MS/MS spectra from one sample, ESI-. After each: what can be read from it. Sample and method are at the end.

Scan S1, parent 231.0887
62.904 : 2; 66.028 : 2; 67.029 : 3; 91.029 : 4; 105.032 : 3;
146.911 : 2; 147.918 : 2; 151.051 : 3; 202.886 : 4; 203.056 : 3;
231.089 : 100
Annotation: Best ion formula, uncertain: C11H11N4O2-. (p = 0.83). tR 0.5 min. Energy setting: 57.
Annotated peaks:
231.089 precursor
203.056 C9H7N4O2- (C2H4 lost)
151.051 C7H7N2O2- (C4H4N2 lost)
91.029 C5H3N2- (C6H8N2O2 lost)
67.029 C3H3N2- (C8H8N2O2 lost)
Possible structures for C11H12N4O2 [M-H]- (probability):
O=C1NC(=Cc2c[nH]cn2)C(=O)N2CCCC12 (in silico): 0.20
none of these: 0.80

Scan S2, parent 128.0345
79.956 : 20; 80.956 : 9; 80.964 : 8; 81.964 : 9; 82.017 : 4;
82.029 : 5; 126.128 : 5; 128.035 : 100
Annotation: Best ion formula, uncertain: C5H6NO3-. tR 0.4 min. Energy setting: 57.

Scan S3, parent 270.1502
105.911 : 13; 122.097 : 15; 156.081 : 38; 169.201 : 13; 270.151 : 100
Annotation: Best ion formula, uncertain: C17H20NO2-. (p = 0.85). tR 0.4 min. Energy setting: 57.
Annotated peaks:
270.151 precursor
156.081 C11H10N- (C6H10O2 lost)
122.097 C8H12N- (C9H8O2 lost)

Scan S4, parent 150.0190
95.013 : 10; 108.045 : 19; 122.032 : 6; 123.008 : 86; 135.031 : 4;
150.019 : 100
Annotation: Best ion formula, uncertain: C7H4NO3-. (p = 0.52). tR 0.4 min. Energy setting: 57.
Annotated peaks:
150.019 precursor
95.013 C5H3O2- (C2HNO lost)
Possible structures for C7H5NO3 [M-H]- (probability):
N-(3,6-dioxocyclohexa-1,4-dien-1-yl)formamide, O=CNC1=CC(=O)C=CC1=O: 0.07
1,3-benzoxazole-4,7-diol, Oc1ccc(O)c2ocnc12: 0.06
O=CNC1=CC(=O)C(=O)C=C1 (in silico): 0.05
1,3-benzoxazole-6,7-diol, Oc1ccc2ncoc2c1O: 0.03
none of these: 0.79

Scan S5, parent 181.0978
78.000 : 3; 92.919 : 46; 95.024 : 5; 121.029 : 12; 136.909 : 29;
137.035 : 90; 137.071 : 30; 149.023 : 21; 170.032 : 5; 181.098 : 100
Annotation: Likely formula C9H14N2O2 ([M-H]-, ion C9H13N2O2-). (p = 0.75). tR 0.4 min. Energy setting: 57.
Annotated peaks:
181.098 precursor
137.071 C7H9N2O- (C2H4O lost)
137.035 C6H5N2O2- (C3H8 lost)
121.029 C7H5O2- (C2H8N2 lost)
95.024 C4H3N2O- (C5H10O lost)
Possible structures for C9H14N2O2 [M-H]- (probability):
5-pentan-2-yl-1H-pyrimidine-2,4-dione, CCCC(C)c1c[nH]c(=O)[nH]c1=O: 0.26
CCC1(CC)C(=O)NC(=O)N=C1C (in silico): 0.07
6-methyl-5-(2-methylpropyl)-1H-pyrimidine-2,4-dione, Cc1[nH]c(=O)[nH]c(=O)c1CC(C)C: 0.05
5,5-diethyl-2-methyl-1H-pyrimidine-4,6-dione, CCC1(CC)C(=O)N=C(C)NC1=O: 0.03
none of these: 0.59

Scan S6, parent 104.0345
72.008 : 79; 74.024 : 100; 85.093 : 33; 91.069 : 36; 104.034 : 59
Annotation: [M-H]- of C3H7NO3; best candidate, uncertain: SERINE, NC(CO)C(=O)O. This scan alone may not settle the call. (p = 0.69). tR 0.4 min. Energy setting: 57.
Annotated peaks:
104.034 precursor
74.024 C2H4NO2- (CH2O lost)
72.008 C2H2NO2- (CH4O lost)
Possible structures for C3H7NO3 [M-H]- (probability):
SERINE, NC(CO)C(=O)O: 0.69
2,3-dihydroxypropanamide, NC(=O)C(O)CO: 0.08
none of these: 0.23

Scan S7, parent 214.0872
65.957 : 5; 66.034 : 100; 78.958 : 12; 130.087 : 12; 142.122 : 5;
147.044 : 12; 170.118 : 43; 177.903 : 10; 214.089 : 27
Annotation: [M-H]- of C13H13NO2, probably 3-phenyl-2-pyrrolylpropanoic acid, O=C(O)C(Cc1ccccc1)n1cccc1. (p = 0.79). tR 0.5 min. Energy setting: 57.
Annotated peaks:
147.044 C9H7O2- (C4H5N lost)
66.034 C4H4N- (C9H8O2 lost)
Possible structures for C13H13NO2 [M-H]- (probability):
3-phenyl-2-pyrrolylpropanoic acid, O=C(O)C(Cc1ccccc1)n1cccc1: 0.79
none of these: 0.21

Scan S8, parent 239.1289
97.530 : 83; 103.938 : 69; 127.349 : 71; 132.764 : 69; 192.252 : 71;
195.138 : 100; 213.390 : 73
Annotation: Best ion formula, uncertain: C13H19O4-. This scan alone may not settle the call. Some main peaks are unassigned, so the spectrum may be mixed. tR 0.4 min. Energy setting: 57.

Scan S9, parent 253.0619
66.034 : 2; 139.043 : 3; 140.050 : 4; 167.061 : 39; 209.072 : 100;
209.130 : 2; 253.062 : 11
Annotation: [M-H]- of C14H10N2O3; best candidate, uncertain: 9H-Pyrido(3,4-b)indole-3-carboxylic acid, 1-acetyl-, CC(=O)c1nc(C(=O)O)cc2c1[nH]c1ccccc12. (p = 0.65). tR 0.5 min. Energy setting: 57.
Annotated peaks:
253.062 precursor
209.072 C13H9N2O- (CO2 lost)
167.061 C11H7N2- (C3H2O3 lost)
Possible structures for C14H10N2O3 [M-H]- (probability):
9H-Pyrido(3,4-b)indole-3-carboxylic acid, 1-acetyl-, CC(=O)c1nc(C(=O)O)cc2c1[nH]c1ccccc12: 0.65
1-acetylpyrido[3,4-b]indole-1-carboxylic acid, CC(=O)C1(C(=O)O)N=CC=C2C1=Nc1ccccc12: 0.06
6-acetyl-9H-pyrido[3,4-b]indole-3-carboxylic acid, CC(=O)c1ccc2[nH]c3cnc(C(=O)O)cc3c2c1: 0.03
none of these: 0.26

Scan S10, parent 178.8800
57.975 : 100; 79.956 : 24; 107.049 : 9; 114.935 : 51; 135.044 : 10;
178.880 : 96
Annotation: Reads as inorganic or metal-containing ion. (p = 0.80). tR 0.4 min. Energy setting: 57.

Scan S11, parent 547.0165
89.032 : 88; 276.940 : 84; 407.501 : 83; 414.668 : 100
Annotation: Reads as inorganic or metal-containing ion. (p = 0.65). tR 0.4 min. Energy setting: 57.

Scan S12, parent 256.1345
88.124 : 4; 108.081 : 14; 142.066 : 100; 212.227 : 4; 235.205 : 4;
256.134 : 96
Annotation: Likely formula C16H19NO2 ([M-H]-, ion C16H18NO2-). (p = 0.74). tR 0.4 min. Energy setting: 57.
Annotated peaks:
256.134 precursor
142.066 C10H8N- (C6H10O2 lost)
108.081 C7H10N- (C9H8O2 lost)

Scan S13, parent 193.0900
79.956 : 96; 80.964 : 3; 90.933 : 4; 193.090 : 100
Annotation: [M-H]- of C8H18O3S; best candidate, uncertain: octane-1-sulfonic acid, CCCCCCCCS(=O)(=O)O. Likely class: Organic sulfonic acids and derivatives. (p = 0.66). tR 0.5 min. Energy setting: 57.
Possible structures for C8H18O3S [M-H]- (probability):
octane-1-sulfonic acid, CCCCCCCCS(=O)(=O)O: 0.66
none of these: 0.34

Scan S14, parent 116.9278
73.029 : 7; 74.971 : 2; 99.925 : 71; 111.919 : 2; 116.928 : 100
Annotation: Reads as inorganic or metal-containing ion. (p = 0.65). tR 0.5 min. Energy setting: 57.

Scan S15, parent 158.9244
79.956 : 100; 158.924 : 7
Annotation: [M-H]- of CH4O3S3; best candidate, uncertain: (sulfodisulfanyl)methane, CSSS(=O)(=O)O. This scan alone may not settle the call. (p = 0.69). tR 0.4 min. Energy setting: 57.
Possible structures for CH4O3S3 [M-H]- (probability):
(sulfodisulfanyl)methane, CSSS(=O)(=O)O: 0.69
none of these: 0.31

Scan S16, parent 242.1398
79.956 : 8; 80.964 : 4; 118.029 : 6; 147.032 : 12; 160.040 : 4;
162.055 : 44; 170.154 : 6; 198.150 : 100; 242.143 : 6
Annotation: Best ion formula, uncertain: C12H20NO4-. (p = 0.56). tR 0.4 min. Energy setting: 57.
Annotated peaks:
198.150 C11H20NO2- (CO2 lost)
170.154 C10H20NO- (C2O3 lost)
162.055 C9H8NO2- (C3H12O2 lost)
118.029 C7H4NO- (C5H16O3 lost)

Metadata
Mass spectrometer: Thermo Q Exactive HF hybrid Orbitrap
Medium: Brain Heart Infusion
Dose: 20 µM
Material: bacterial growth medium
Run type: medium control
Treatment: Praziquantel
Title: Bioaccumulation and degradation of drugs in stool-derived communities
